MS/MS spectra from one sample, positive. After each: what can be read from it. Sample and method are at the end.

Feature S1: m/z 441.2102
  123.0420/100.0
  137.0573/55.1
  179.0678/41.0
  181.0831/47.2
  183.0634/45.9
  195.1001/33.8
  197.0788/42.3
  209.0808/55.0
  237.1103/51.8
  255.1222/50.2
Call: Likely formula C20H34O9 ([M+Na]+, ion C20H34NaO9+). This scan alone may not settle the call. Retention time: 8.4 min.
Fragment ions: 179.0678 C8H12NaO3+; 181.0831 C8H14NaO3+; 183.0634 C7H12NaO4+; 195.1001 C9H16NaO3+; 197.0788 C8H14NaO4+; 237.1103 C11H18NaO4+

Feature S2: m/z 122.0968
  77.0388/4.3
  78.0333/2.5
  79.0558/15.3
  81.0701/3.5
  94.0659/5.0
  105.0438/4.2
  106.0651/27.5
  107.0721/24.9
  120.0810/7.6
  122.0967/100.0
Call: Likely formula C8H11N ([M+H]+, ion C8H12N+). Retention time: 8.8 min.
Fragment ions: 77.0388 C6H5+ (loss of C2H7N); 78.0333 C5H4N+ (loss of C3H8); 81.0701 C6H9+ (loss of C2H3N); 94.0659 C6H8N+ (loss of C2H4); 106.0651 C7H8N+ (loss of CH4); 107.0721 C7H9N+•; 122.0967 C8H12N+ (precursor)
Chance of each structure for C8H11N [M+H]+: 2,4,6-Trimethylpyridine, Cc1cc(C)nc(C)c1, p=0.21; 3,5-Xylidine, Cc1cc(C)cc(N)c1, p=0.04; 2,3-Xylidine, Cc1cccc(N)c1C, p=0.03; 2,4-Dimethylaniline, Cc1ccc(N)c(C)c1, p=0.03; something else, p=0.69

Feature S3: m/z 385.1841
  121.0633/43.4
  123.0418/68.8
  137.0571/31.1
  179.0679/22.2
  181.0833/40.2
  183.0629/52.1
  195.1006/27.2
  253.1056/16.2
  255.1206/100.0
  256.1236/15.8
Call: Best ion formula, uncertain: C17H30NaO8+. Retention time: 8.3 min.
Fragment ions: 121.0633 C6H10NaO+; 179.0679 C8H12NaO3+; 181.0833 C8H14NaO3+; 183.0629 C7H12NaO4+; 253.1056 C11H18NaO5+ (loss of C6H12O3); 255.1206 C11H20NaO5+ (loss of C6H10O3)

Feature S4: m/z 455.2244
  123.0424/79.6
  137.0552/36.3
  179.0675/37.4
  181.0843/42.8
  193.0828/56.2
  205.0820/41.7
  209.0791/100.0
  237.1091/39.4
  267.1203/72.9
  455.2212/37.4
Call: Likely formula C21H36O9 ([M+Na]+, ion C21H36NaO9+). This scan alone may not settle the call. Retention time: 8.7 min.
Fragment ions: 179.0675 C8H12NaO3+; 181.0843 C8H14NaO3+; 193.0828 C9H14NaO3+; 237.1091 C11H18NaO4+; 267.1203 C12H20NaO5+ (loss of C9H16O4); 455.2212 C21H36NaO9+ (precursor)

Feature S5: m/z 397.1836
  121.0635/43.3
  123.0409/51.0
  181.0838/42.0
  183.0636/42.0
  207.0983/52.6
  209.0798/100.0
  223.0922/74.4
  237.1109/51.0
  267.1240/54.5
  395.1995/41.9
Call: Best ion formula, uncertain: C20H29O8+. This scan alone may not settle the call. Retention time: 8.6 min.

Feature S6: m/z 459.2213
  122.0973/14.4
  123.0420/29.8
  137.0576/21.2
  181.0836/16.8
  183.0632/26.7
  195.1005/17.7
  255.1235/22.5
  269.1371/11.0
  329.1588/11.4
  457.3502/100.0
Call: Likely magnesium adduct ion: MgC16H38N3O8Cl+. Retention time: 8.1 min.

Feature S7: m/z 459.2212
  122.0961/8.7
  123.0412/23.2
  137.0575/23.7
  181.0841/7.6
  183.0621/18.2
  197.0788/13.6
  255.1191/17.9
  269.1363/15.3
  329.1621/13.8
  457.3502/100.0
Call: Likely magnesium adduct ion: MgC16H38N3O8Cl+. Retention time: 8.5 min.

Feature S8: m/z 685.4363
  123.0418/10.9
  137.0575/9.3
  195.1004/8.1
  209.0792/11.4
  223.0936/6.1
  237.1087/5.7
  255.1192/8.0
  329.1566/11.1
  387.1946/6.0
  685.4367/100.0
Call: Ion formula C42H63NaO4P+; adduct and structure open. Another ion of the same compound would help confirm this. Retention time: 8.7 min.

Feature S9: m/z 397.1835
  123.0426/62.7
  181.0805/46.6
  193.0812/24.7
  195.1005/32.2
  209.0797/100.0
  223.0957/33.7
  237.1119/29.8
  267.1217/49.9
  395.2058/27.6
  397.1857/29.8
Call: Best ion formula, uncertain: C20H29O8+. This scan alone may not settle the call. Retention time: 8.8 min.

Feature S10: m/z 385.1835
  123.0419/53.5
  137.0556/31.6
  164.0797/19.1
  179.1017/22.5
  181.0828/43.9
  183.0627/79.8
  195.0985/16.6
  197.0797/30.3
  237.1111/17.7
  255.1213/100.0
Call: Best ion formula, uncertain: C17H30NaO8+. Retention time: 8.4 min.
Fragment ions: 181.0828 C8H14NaO3+; 183.0627 C7H12NaO4+; 195.0985 C9H16NaO3+ (loss of C8H14O5); 197.0797 C8H14NaO4+ (loss of C9H16O4); 237.1111 C11H18NaO4+ (loss of C6H12O4); 255.1213 C11H20NaO5+ (loss of C6H10O3)

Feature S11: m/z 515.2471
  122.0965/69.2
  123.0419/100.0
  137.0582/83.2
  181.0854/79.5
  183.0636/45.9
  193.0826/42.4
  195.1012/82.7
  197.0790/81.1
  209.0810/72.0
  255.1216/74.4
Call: Best ion formula, uncertain: C23H40NaO11+. This scan alone may not settle the call. Retention time: 8.1 min.
Fragment ions: 183.0636 C7H12NaO4+; 193.0826 C9H14NaO3+; 195.1012 C11H15O3+; 197.0790 C8H14NaO4+

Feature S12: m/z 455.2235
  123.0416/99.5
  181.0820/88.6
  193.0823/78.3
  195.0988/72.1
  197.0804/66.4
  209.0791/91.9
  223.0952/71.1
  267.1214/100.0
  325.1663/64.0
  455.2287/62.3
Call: Likely formula C21H36O9 ([M+Na]+, ion C21H36NaO9+). This scan alone may not settle the call. Retention time: 8.5 min.
Fragment ions: 195.0988 C9H16NaO3+; 223.0952 C10H16NaO4+; 325.1663 C17H25O6+ (loss of C4H11NaO3); 455.2287 C21H36NaO9+ (precursor)

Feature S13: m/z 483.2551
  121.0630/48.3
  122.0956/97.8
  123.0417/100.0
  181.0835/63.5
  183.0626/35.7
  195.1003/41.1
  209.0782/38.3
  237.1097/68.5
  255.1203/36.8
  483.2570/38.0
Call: Best ion formula, uncertain: C23H40NaO9+. This scan alone may not settle the call. Retention time: 8.2 min.
Fragment ions: 121.0630 C6H10NaO+; 181.0835 C8H14NaO3+; 183.0626 C7H12NaO4+; 195.1003 C9H16NaO3+; 237.1097 C11H18NaO4+; 255.1203 C11H20NaO5+; 483.2570 C23H40NaO9+ (precursor)

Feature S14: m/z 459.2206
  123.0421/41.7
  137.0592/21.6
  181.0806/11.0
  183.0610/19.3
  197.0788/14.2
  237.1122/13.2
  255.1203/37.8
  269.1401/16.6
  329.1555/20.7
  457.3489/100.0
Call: Likely magnesium adduct ion: MgC16H38N3O8Cl+. Retention time: 8.7 min.

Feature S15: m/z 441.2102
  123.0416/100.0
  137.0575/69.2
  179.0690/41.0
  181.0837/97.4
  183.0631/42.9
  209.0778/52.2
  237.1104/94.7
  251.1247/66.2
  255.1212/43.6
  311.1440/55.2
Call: Likely formula C20H34O9 ([M+Na]+, ion C20H34NaO9+). This scan alone may not settle the call. Retention time: 8.3 min.
Fragment ions: 179.0690 C8H12NaO3+; 181.0837 C8H14NaO3+; 183.0631 C7H12NaO4+; 237.1104 C11H18NaO4+; 251.1247 C12H20NaO4+ (loss of C8H14O5); 255.1212 C11H20NaO5+ (loss of C9H14O4)

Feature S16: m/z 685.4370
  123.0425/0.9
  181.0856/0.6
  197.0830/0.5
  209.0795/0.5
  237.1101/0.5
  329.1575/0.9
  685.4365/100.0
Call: Ion formula C42H63NaO4P+; adduct and structure open. Another ion of the same compound would help confirm this. Retention time: 8.7 min.

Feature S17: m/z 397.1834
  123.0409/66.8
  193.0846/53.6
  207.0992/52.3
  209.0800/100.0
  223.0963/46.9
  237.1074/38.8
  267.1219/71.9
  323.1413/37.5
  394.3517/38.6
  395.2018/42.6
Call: Best ion formula, uncertain: C20H29O8+. This scan alone may not settle the call. Much of the strong signal is not assigned to this ion. Retention time: 8.7 min.

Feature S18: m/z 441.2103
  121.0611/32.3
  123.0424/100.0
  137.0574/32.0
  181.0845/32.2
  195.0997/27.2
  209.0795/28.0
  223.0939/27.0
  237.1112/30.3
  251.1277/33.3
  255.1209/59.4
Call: Likely formula C20H34O9 ([M+Na]+, ion C20H34NaO9+). This scan alone may not settle the call. Retention time: 8.3 min.
Fragment ions: 181.0845 C8H14NaO3+; 195.0997 C9H16NaO3+; 223.0939 C10H16NaO4+; 255.1209 C11H20NaO5+ (loss of C9H14O4)

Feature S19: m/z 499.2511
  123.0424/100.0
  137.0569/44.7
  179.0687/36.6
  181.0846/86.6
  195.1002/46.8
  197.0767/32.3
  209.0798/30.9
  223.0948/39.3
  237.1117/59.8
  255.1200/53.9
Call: No annotation. Retention time: 8.5 min.

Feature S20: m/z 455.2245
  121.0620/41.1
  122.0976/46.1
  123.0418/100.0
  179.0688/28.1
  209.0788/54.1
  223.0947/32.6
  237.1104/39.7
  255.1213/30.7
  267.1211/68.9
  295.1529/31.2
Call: Likely formula C21H36O9 ([M+Na]+, ion C21H36NaO9+). This scan alone may not settle the call. Retention time: 8.4 min.
Fragment ions: 121.0620 C6H10NaO+; 179.0688 C8H12NaO3+; 223.0947 C10H16NaO4+; 237.1104 C11H18NaO4+; 255.1213 C11H20NaO5+; 267.1211 C12H20NaO5+ (loss of C9H16O4)

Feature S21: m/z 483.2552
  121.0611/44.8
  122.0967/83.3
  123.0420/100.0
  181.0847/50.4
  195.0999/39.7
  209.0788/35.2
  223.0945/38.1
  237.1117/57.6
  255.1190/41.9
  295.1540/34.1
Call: Best ion formula, uncertain: C23H40NaO9+. This scan alone may not settle the call. Retention time: 8.3 min.
Fragment ions: 181.0847 C8H14NaO3+; 195.0999 C9H16NaO3+; 223.0945 C10H16NaO4+

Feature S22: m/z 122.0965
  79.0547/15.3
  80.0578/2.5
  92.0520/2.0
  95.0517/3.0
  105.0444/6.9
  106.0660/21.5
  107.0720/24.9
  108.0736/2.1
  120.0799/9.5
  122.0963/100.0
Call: Best ion formula, uncertain: C8H12N+. This scan alone may not settle the call. Retention time: 8.2 min.

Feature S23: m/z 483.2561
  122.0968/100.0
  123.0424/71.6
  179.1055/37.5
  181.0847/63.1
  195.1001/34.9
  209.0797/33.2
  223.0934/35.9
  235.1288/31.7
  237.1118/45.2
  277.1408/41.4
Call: Best ion formula, uncertain: C23H40NaO9+. This scan alone may not settle the call. Retention time: 8.3 min.
Fragment ions: 179.1055 C9H16NaO2+; 181.0847 C8H14NaO3+; 195.1001 C9H16NaO3+; 223.0934 C10H16NaO4+; 277.1408 C14H22NaO4+

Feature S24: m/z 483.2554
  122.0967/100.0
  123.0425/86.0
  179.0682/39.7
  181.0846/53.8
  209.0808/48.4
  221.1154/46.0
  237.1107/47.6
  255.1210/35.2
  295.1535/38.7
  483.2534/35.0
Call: Best ion formula, uncertain: C23H40NaO9+. This scan alone may not settle the call. Retention time: 8.3 min.
Fragment ions: 179.0682 C8H12NaO3+; 181.0846 C8H14NaO3+; 221.1154 C11H18NaO3+; 237.1107 C11H18NaO4+; 255.1210 C11H20NaO5+; 483.2534 C23H40NaO9+ (precursor)

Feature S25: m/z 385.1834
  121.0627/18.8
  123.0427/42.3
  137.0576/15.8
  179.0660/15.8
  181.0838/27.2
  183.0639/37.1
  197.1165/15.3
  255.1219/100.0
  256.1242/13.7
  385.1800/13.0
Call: Best ion formula, uncertain: C17H30NaO8+. Retention time: 8.4 min.
Fragment ions: 121.0627 C6H10NaO+; 181.0838 C8H14NaO3+; 183.0639 C7H12NaO4+; 385.1800 C17H30NaO8+ (precursor)

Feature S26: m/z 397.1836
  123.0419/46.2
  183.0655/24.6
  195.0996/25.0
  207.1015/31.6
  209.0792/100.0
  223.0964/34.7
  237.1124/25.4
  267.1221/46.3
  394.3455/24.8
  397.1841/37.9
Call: Best ion formula, uncertain: C20H29O8+. This scan alone may not settle the call. Retention time: 8.7 min.

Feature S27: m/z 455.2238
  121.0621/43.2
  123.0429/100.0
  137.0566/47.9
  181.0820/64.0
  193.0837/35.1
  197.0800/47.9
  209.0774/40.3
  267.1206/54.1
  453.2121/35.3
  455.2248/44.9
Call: Likely formula C21H36O9 ([M+Na]+, ion C21H36NaO9+). This scan alone may not settle the call. Retention time: 8.6 min.
Fragment ions: 121.0621 C6H10NaO+; 193.0837 C9H14NaO3+; 267.1206 C12H20NaO5+ (loss of C9H16O4); 455.2248 C21H36NaO9+ (precursor)

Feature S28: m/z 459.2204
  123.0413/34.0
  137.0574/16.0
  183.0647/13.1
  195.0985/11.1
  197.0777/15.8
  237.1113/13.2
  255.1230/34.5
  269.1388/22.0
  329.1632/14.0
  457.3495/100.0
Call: Likely magnesium adduct ion: MgC16H38N3O8Cl+. Retention time: 8.9 min.

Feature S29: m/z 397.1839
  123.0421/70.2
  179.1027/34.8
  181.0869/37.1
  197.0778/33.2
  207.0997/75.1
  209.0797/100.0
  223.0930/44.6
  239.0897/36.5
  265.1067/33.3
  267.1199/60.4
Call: Likely formula C18H30O8 ([M+Na]+, ion C18H30NaO8+). This scan alone may not settle the call. Retention time: 8.8 min.
Fragment ions: 181.0869 C10H13O3+; 197.0778 C8H14NaO4+; 207.0997 C10H16NaO3+ (loss of C8H14O5); 223.0930 C10H16NaO4+ (loss of C8H14O4); 239.0897 C10H16NaO5+ (loss of C8H14O3); 265.1067 C12H18NaO5+ (loss of C6H12O3); 267.1199 C12H20NaO5+ (loss of C6H10O3)

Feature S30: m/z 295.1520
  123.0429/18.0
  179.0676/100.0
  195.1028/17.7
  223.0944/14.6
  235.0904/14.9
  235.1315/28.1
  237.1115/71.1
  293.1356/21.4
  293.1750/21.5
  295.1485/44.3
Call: Best ion formula, uncertain: C14H24NaO5+. Retention time: 8.1 min.
Fragment ions: 179.0676 C8H12NaO3+ (loss of C6H12O2); 195.1028 C11H15O3+ (loss of C3H9NaO2); 223.0944 C10H16NaO4+ (loss of C4H8O); 235.1315 C12H20NaO3+ (loss of C2H4O2)
Chance of each structure for C14H24O5 [M+Na]+: 1,2-bis[(4S)-2,2-dimethyl-1,3-dioxolan-4-yl]but-3-en-2-ol, C=CC(O)(CC1COC(C)(C)O1)C1COC(C)(C)O1, p=0.16; something else, p=0.84

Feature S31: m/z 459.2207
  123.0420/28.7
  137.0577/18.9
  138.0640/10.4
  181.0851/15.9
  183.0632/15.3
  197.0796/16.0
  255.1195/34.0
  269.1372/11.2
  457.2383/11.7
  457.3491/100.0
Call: Likely magnesium adduct ion: MgC16H38N3O8Cl+. Retention time: 8.6 min.

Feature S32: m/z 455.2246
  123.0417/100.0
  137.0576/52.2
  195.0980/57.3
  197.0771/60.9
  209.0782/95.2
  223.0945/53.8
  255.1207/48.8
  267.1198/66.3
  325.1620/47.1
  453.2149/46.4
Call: Likely formula C21H36O9 ([M+Na]+, ion C21H36NaO9+). This scan alone may not settle the call. Retention time: 8.5 min.
Fragment ions: 223.0945 C10H16NaO4+; 255.1207 C11H20NaO5+; 267.1198 C12H20NaO5+ (loss of C9H16O4); 325.1620 C15H26NaO6+ (loss of C6H10O3)

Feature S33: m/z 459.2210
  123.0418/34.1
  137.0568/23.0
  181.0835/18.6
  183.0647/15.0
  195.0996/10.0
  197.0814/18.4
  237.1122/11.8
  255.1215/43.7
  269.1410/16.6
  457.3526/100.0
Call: Likely magnesium adduct ion: MgC16H38N3O8Cl+. Retention time: 8.8 min.

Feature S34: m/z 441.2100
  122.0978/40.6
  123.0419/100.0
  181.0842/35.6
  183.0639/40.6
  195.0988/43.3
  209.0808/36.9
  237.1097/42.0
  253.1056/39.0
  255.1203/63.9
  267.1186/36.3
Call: Likely formula C20H34O9 ([M+Na]+, ion C20H34NaO9+). This scan alone may not settle the call. Retention time: 8.3 min.
Fragment ions: 181.0842 C8H14NaO3+; 183.0639 C7H12NaO4+; 195.0988 C9H16NaO3+; 237.1097 C11H18NaO4+; 253.1056 C11H18NaO5+ (loss of C9H16O4); 255.1203 C11H20NaO5+ (loss of C9H14O4)

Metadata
Species: Coniochaeta discospora
Instrument: impact HD
Preparation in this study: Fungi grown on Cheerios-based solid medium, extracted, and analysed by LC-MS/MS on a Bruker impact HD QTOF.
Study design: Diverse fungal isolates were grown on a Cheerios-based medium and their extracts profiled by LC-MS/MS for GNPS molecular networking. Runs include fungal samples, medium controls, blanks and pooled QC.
Medium: Cheerios-based medium
Material: fungal culture extract
Title: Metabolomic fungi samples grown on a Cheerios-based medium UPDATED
